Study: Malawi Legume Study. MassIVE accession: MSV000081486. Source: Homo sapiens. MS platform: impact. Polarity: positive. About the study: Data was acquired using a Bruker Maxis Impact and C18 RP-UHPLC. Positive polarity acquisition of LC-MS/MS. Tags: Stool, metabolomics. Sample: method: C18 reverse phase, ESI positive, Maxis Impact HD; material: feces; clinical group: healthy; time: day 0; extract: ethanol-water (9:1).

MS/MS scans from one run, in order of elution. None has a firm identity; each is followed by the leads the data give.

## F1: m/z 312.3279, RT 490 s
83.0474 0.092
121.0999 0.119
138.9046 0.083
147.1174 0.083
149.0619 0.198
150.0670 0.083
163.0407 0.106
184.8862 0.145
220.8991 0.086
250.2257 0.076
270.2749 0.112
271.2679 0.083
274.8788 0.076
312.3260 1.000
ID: Best ion formula, uncertain: C20H42NO+. This scan alone may not settle the call.

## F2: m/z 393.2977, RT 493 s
109.0620 0.072
113.1330 0.115 <C8H17+>
121.0312 0.120
145.1026 0.158
149.0236 1.000 <C8H5O3+>
150.0261 0.372
151.0284 0.064
167.0338 0.155 <C8H7O4+>
201.1589 0.061
268.0993 0.056
382.4067 0.067
391.2900 0.075
391.3206 0.078
393.3031 0.543 <C24H41O4+ precursor>
ID: Best ion formula, uncertain: C24H41O4+. This scan alone may not settle the call. Estimated probability 0.86.

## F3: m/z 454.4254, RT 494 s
85.0996 0.046
121.1016 0.036
138.1282 0.110 <C9H16N+>
166.1233 0.102 <C10H16NO+>
184.1321 0.254 <C10H18NO2+>
185.1351 0.047
268.3012 0.046 <C18H38N+ (loss of C10H18O3)>
270.3151 0.276 <C18H40N+ (loss of C10H16O3)>
408.4243 0.085
409.4255 0.035
436.4147 1.000 <C28H54NO2+ (loss of H2O)>
437.4156 0.279
438.4217 0.038
454.4267 0.714 <C28H56NO3+ precursor>
ID: Tentatively 10-(octadecylamino)-10-oxodecanoic acid, CCCCCCCCCCCCCCCCCCNC(=O)CCCCCCCCC(=O)O or a related isomer (C28H55NO3, [M+H]+). Estimated probability 0.67.
Candidates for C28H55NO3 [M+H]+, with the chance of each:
  10-(octadecylamino)-10-oxodecanoic acid, CCCCCCCCCCCCCCCCCCNC(=O)CCCCCCCCC(=O)O, p=0.67
  none of these, p=0.33

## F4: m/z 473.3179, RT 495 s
173.0415 0.080
177.0179 0.066
184.8876 0.088
249.0706 0.398
284.8186 0.170
305.1312 0.406 <C17H22O3P+ (loss of C12H24)>
306.1381 0.105
361.1917 0.667 <C21H30O3P+ (loss of C8H16)>
362.1984 0.252
363.1896 0.068
417.2538 0.594 <C25H38O3P+ (loss of C4H8)>
418.2634 0.102
471.3191 0.131
473.3198 1.000 <C29H46O3P+ precursor>
ID: Ion C29H46O3P+, likely [M+H]+ of C29H45O3P; structure open. Estimated probability 0.89.
Candidates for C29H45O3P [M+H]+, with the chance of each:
  CC(C)(C)c1ccc(OP(C)(=O)Oc2ccc(C(C)(C)C)cc2C(C)(C)C)c(C(C)(C)C)c1, p=0.25
  bis(2,4-ditert-butylphenyl) methyl phosphite, COP(Oc1ccc(C(C)(C)C)cc1C(C)(C)C)Oc1ccc(C(C)(C)C)cc1C(C)(C)C, p=0.14
  Cc1cc(C(C)(C)C)c(OP(O)Oc2ccc(C(C)(C)C)cc2C(C)(C)C)c(C(C)(C)C)c1, p=0.11
  none of these, p=0.50

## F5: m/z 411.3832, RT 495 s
81.0704 0.039
95.0877 0.058
109.1024 1.000 <C8H13+>
110.1047 0.065
127.1130 0.228 <C8H15O+>
155.0074 0.051
175.0406 0.036
211.1031 0.058
267.2670 0.106 <C18H35O+ (loss of C8H16O2)>
283.1624 0.047
301.1467 0.038
362.1961 0.064
394.3722 0.042
411.3839 0.096 <C26H51O3+ precursor>
ID: Ion C26H51O3+, likely [M+H]+ of C26H50O3; structure open. This scan alone may not settle the call. Estimated probability 0.73.

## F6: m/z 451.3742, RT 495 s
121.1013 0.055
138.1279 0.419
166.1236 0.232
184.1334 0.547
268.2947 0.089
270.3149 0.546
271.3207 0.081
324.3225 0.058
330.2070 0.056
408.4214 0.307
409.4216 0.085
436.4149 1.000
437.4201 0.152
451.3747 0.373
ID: Best ion formula, uncertain: C26H52NaO4+. Another ion of the same compound would help confirm this. Some main peaks are unassigned, so the spectrum may be mixed.

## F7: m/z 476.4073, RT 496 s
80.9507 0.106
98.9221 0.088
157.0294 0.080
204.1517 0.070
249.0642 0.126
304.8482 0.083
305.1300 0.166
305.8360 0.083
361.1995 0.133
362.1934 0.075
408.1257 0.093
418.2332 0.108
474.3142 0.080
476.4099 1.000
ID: Best ion formula, uncertain: C28H55NNaO3+. Another ion of the same compound would help confirm this.

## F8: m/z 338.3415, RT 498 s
83.0878 0.052
95.0848 0.036 <C7H11+>
97.0666 0.024
97.1012 0.065 <C7H13+>
109.1016 0.032 <C8H13+>
111.1189 0.026
114.0923 0.029 <C6H12NO+>
123.1186 0.030
149.1354 0.045
303.3038 0.032 <C22H39+ (loss of H2O + NH3)>
304.3167 0.032
321.3135 0.174 <C22H41O+ (loss of NH3)>
322.3203 0.062
338.3426 1.000 <C22H44NO+ precursor>
ID: Ion C22H44NO+, likely [M+H]+ of C22H43NO; structure open. This scan alone may not settle the call. Estimated probability 0.92.

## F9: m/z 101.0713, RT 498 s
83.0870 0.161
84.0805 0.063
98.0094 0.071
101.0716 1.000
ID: Best ion formula, uncertain: C4H9N2O+. This scan alone may not settle the call.

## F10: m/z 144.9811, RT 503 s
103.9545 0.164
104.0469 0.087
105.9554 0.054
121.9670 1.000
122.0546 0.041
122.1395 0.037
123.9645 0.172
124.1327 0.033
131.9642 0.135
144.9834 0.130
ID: Likely inorganic or metal-containing ion. Estimated probability 0.80.

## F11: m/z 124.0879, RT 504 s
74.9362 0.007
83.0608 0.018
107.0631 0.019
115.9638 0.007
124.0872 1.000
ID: Best ion formula, uncertain: C6H10N3+. This scan alone may not settle the call.

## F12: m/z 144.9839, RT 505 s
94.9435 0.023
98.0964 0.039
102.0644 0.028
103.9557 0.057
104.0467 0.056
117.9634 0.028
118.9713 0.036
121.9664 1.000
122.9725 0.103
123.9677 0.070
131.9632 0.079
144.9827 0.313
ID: Best ion formula, uncertain: C5H2N2NaS+. This scan alone may not settle the call. Some main peaks are unassigned, so the spectrum may be mixed.

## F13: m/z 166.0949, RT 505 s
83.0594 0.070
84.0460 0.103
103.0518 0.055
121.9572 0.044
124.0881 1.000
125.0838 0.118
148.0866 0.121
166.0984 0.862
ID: Ion C8H12N3O+, likely [M+H]+ of C8H11N3O; structure open.

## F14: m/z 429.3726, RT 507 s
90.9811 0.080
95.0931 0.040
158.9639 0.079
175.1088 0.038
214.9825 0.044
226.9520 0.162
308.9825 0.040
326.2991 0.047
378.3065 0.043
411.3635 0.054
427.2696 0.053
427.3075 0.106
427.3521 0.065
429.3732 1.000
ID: Best ion formula, uncertain: C29H49O2+.

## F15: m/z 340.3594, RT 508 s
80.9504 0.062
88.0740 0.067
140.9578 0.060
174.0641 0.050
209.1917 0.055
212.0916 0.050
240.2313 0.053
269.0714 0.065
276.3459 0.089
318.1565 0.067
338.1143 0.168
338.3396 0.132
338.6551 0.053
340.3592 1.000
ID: Best ion formula, uncertain: C22H46NO+. This scan alone may not settle the call.

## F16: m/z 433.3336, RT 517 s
145.0334 0.071
163.0402 1.000 <C9H7O3+>
164.0425 0.041
180.0468 0.045
181.0470 0.500
182.0541 0.107
184.8715 0.062
184.8924 0.094
226.9525 0.162
253.8819 0.042
321.8614 0.065
362.1763 0.055
369.7885 0.071
388.8622 0.045
ID: Best ion formula, uncertain: C27H45O4+. This scan alone may not settle the call. Estimated probability 0.81.

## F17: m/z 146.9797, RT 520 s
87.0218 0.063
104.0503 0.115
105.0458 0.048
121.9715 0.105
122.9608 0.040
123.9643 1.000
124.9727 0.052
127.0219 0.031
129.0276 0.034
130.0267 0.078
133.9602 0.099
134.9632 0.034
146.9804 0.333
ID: Likely inorganic or metal-containing ion. Estimated probability 0.80.

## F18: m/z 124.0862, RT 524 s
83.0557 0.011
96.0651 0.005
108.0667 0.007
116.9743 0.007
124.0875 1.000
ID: Composition C6H10N3+; not identified further. This scan alone may not settle the call.

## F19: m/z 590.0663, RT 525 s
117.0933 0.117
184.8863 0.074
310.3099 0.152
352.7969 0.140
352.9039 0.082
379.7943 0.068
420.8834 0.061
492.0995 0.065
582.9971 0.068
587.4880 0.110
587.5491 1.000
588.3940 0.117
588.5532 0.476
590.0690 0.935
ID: Likely inorganic or metal-containing ion. This scan alone may not settle the call. Estimated probability 0.78.

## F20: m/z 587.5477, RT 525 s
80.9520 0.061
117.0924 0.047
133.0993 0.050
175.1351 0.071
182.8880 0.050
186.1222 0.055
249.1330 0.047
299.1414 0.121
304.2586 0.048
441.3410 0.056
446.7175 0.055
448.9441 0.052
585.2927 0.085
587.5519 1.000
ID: Best ion formula, uncertain: C36H72N2NaO2+. Another ion of the same compound would help confirm this.

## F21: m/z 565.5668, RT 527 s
175.1377 0.093
233.1761 0.072
281.2938 0.111 <C18H37N2+>
282.2779 0.856 <C18H36NO+>
283.2790 0.218
284.8140 0.147
299.3056 0.152 <C18H39N2O+>
300.2878 0.068 <C18H38NO2+>
309.3262 0.096 <C20H41N2+>
310.3100 0.874 <C20H40NO+>
311.3125 0.209
327.3366 0.295 <C20H43N2O+>
563.3690 0.165
565.5674 1.000 <C36H73N2O2+ precursor>
ID: Ion C36H73N2O2+, likely [M+H]+ of C36H72N2O2; structure open. Estimated probability 0.78.
Candidates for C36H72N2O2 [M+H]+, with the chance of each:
  N-[4-(hexadecanoylamino)butyl]hexadecanamide, CCCCCCCCCCCCCCCC(=O)NCCCCNC(=O)CCCCCCCCCCCCCCC, p=0.22
  N-[2-(hexadecanoylamino)ethyl]octadecanamide, CCCCCCCCCCCCCCCCCC(=O)NCCNC(=O)CCCCCCCCCCCCCCC, p=0.21
  none of these, p=0.57

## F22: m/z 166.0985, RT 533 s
80.9485 0.042
83.0633 0.115
85.0420 0.063
85.0660 0.048 <C5H9O+ (loss of C3H3N3)>
95.0524 0.061
110.0988 0.040
122.0847 0.040
124.0879 1.000 <C6H10N3+ (loss of C2H2O)>
125.0844 0.170
148.0816 0.065
151.0600 0.061
166.0971 0.945 <C8H12N3O+ precursor>
ID: Ion C8H12N3O+, likely [M+H]+ of C8H11N3O; structure open. Estimated probability 0.85.
Candidates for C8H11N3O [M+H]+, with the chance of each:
  N-(2,5-dimethylpyrimidin-4-yl)acetamide, CC(=O)Nc1nc(C)ncc1C (in silico), p=0.09
  CC(=O)Nc1cnc(C)nc1C (in silico), p=0.04
  CC(=O)Nc1nc(C)cnc1C (in silico), p=0.04
  none of these, p=0.83

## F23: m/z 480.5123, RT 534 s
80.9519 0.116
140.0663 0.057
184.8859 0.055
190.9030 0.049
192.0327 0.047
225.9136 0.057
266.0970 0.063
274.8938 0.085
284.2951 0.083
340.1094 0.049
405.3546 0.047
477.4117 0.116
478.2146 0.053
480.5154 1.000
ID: Best ion formula, uncertain: C32H66NO+. This scan alone may not settle the call.

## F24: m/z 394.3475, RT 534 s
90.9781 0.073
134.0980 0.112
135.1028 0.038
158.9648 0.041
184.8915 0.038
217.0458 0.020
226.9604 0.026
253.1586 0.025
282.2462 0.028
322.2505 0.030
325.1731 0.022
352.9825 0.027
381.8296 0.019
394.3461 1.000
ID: Composition C28H44N+; not identified further. This scan alone may not settle the call.

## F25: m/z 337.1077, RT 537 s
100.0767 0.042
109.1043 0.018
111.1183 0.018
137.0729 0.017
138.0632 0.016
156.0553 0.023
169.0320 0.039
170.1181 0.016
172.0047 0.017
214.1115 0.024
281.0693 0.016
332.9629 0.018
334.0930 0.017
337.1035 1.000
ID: Best ion formula, uncertain: C18H18NaO5+. This scan alone may not settle the call.

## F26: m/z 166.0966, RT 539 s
84.0651 0.046
85.0417 0.046
107.0601 0.036 <C6H7N2+ (loss of C2H5NO)>
124.0599 0.043
124.0879 0.846 <C6H10N3+ (loss of C2H2O)>
125.0810 0.110
126.0685 0.045
147.0923 0.043
148.0605 0.029
148.0892 0.063
149.0804 0.048
166.0982 1.000 <C8H12N3O+ precursor>
ID: Ion C8H12N3O+, likely [M+H]+ of C8H11N3O; structure open. This scan alone may not settle the call. Estimated probability 0.77.

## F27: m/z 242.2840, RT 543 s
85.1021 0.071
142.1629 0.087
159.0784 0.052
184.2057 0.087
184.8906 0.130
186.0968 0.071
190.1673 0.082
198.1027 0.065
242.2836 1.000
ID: Composition C16H36N+; not identified further.

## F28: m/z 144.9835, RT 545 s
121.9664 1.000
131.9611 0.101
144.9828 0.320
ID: Best ion formula, uncertain: C5H2N2NaS+. This scan alone may not settle the call. Some main peaks are unassigned, so the spectrum may be mixed.

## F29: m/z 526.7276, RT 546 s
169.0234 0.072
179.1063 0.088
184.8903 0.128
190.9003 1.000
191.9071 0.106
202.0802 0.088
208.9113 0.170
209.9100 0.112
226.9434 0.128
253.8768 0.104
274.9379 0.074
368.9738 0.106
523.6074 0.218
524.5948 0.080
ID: By mass alone: 169.0234 C6H5N2O4+.
